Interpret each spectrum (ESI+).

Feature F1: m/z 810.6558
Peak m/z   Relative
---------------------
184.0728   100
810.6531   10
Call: Probably SM 42:4;O2, C47H89N2O6P, as [M+H]+. The selected precursor is its M+1 isotope peak. (p = 0.70). Retention 558 s.

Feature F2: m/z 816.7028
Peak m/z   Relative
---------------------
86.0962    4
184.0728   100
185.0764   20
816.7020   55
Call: Probably SM 42:1;O2, C47H95N2O6P, as [M+H]+. The selected precursor is its M+1 isotope peak. (p = 0.86). Retention 593 s.

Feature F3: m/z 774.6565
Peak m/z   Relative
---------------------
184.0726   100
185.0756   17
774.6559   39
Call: A weak lead: SM 39:1;O2, C44H89N2O6P, [M+H]+. The selected precursor is its M+1 isotope peak. (p = 0.65). Retention 594 s.

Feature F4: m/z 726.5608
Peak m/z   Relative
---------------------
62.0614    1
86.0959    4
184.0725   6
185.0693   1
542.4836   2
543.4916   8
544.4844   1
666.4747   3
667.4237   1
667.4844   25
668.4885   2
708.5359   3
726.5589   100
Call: Precursor loses C3H9N to 667.4844. Small ions: 86.0959 C5H12N+. Retention 632 s.

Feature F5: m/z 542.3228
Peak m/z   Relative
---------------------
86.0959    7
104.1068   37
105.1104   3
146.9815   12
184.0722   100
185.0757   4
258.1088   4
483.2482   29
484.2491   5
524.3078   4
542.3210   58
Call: Probably LPC 20:5, C28H48NO7P, as [M+H]+. (p = 0.80). Retention 652 s.
Peak assignments: m/z 542.3210 precursor; m/z 483.2482 C25H40O7P+ loss of C3H9N; m/z 184.0722 C5H15NO4P+; m/z 104.1068 C5H14NO+; m/z 86.0959 C5H12N+

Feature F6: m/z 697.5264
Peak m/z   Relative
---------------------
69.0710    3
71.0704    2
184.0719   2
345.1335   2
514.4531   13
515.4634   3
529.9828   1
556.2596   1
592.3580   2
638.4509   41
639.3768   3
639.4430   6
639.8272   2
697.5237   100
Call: Probably SM 32:1;O2, C37H75N2O6P, as [M+Na]+. (p = 0.77). Retention 655 s.
Peak assignments: m/z 697.5237 precursor; m/z 639.4430 C33H65N2NaO6P+ loss of C4H10; m/z 638.4509 C34H66NNaO6P+ loss of C3H9N

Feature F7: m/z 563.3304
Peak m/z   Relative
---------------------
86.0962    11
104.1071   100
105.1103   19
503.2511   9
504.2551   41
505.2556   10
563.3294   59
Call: Precursor loses C3H9N to 504.2551. Small ions: 104.1071 C5H14NO+, 86.0962 C5H12N+. Possible markers: 104.1071 (choline). Retention 668 s.

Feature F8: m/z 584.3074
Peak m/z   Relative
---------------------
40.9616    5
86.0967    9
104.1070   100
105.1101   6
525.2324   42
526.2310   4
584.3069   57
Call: Formula candidates: C29H46NO11+, score 0.27. Precursor loses C3H9N to 525.2324. Small ions: 104.1070 C5H14NO+, 86.0967 C5H12N+. Possible markers: 104.1070 (choline). Retention 670 s.

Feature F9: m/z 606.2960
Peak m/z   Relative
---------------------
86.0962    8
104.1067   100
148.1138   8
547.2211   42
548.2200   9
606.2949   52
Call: Precursor loses C3H9N to 547.2211. Small ions: 104.1067 C5H14NO+, 86.0962 C5H12N+. Possible markers: 104.1067 (choline). Retention 673 s.

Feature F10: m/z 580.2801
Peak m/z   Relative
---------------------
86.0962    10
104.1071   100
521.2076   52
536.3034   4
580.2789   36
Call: Probably LPC 20:5, C28H48NO7P, as [M+K]+. (p = 0.84). Retention 686 s.
Peak assignments: m/z 580.2789 precursor; m/z 521.2076 C25H39KO7P+ loss of C3H9N; m/z 104.1071 C5H14NO+; m/z 86.0962 C5H12N+

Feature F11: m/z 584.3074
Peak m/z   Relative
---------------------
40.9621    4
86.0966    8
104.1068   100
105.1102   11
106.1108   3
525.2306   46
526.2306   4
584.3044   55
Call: Formula candidates: C29H46NO11+, score 0.14. Small ions: 104.1068 C5H14NO+, 86.0966 C5H12N+. Possible markers: 104.1068 (choline). Retention 707 s.

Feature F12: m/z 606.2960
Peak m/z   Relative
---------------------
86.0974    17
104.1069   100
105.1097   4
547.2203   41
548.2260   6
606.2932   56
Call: A weak lead: LPC 22:6, C30H50NO7P, [M+K]+. Another ion of the same compound would help confirm this. (p = 0.60). Retention 708 s.
Peak assignments: m/z 606.2932 precursor; m/z 547.2203 C27H41KO7P+ loss of C3H9N; m/z 104.1069 C5H14NO+

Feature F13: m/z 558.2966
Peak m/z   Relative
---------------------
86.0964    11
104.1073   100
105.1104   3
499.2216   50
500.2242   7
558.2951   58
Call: A weak lead: LPC 18:2, C26H50NO7P, [M+K]+. (p = 0.58). Retention 729 s.
Peak assignments: m/z 558.2951 precursor; m/z 499.2216 C23H41KO7P+ loss of C3H9N; m/z 104.1073 C5H14NO+; m/z 86.0964 C5H12N+

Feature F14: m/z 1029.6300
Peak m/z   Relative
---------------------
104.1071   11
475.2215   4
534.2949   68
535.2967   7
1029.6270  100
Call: Best ion formula, uncertain: C48H100KN2O14P2+. Another ion of the same compound would help confirm this. Retention 745 s.

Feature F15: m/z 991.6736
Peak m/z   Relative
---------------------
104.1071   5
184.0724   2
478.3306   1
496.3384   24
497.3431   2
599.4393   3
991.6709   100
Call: Best ion formula, uncertain: C48H101N2O14P2+. Likely class: Glycerophospholipids. (p = 0.82). Retention 746 s.
Peak assignments: m/z 991.6709 precursor; m/z 496.3384 C24H51NO7P+; m/z 184.0724 C5H15NO4P+; m/z 104.1071 C5H14NO+

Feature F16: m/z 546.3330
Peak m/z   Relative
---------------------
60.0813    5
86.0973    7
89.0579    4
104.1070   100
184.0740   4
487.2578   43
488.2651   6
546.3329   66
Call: Precursor loses C3H9N to 487.2578. Small ions: 104.1070 C5H14NO+, 86.0973 C5H12N+. Possible markers: 104.1070 (choline). Retention 760 s.

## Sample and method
Organism: Homo sapiens
Acquired on: 6545 Q-TOF LC/MS
Study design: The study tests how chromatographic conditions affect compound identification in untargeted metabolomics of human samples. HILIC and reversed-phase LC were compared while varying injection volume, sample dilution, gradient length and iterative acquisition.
Dose: 5 uL injection
Project: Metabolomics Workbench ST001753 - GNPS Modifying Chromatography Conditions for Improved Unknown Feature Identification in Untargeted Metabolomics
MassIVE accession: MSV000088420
